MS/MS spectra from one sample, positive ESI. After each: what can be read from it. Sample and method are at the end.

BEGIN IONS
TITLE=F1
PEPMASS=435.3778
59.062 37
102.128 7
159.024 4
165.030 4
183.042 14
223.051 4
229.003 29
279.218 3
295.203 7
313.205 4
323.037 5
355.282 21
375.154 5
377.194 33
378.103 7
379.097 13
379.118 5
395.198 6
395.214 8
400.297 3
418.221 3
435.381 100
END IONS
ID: Composition C23H51N2O5+; not identified further. This ion alone may not settle the call. It comes off at 2.2 min.

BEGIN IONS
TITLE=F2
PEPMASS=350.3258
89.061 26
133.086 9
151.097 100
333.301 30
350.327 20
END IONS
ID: [M+NH4]+ of C19H40O4; a weak lead is 2-[2-(2-tridecoxyethoxy)ethoxy]ethanol, CCCCCCCCCCCCCOCCOCCOCCO or something close to it. Likely class: Organooxygen compounds. It comes off at 2.3 min.
Peak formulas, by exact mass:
  151.097 C6H15O4+
  333.301 C19H41O4+
  350.327 C19H44NO4+ (precursor)
Candidates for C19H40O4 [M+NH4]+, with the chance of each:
  2-[2-(2-tridecoxyethoxy)ethoxy]ethanol, CCCCCCCCCCCCCOCCOCCOCCO (51%)
  not listed (49%)

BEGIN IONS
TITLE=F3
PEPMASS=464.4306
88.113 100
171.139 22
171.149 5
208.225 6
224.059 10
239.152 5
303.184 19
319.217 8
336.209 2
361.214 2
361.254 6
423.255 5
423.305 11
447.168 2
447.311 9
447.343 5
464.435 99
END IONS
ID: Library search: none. No formula scored well. By mass alone: 171.139 C10H19O2+, 88.113 C5H14N+. It comes off at 2.2 min.

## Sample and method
Organism or sample type: Homo sapiens
Study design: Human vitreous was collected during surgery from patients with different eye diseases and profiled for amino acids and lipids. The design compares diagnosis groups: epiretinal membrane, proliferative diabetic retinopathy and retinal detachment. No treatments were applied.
Clinical group: proliferative diabetic retinopathy
Method: positive mode
Material: vitreous body
Data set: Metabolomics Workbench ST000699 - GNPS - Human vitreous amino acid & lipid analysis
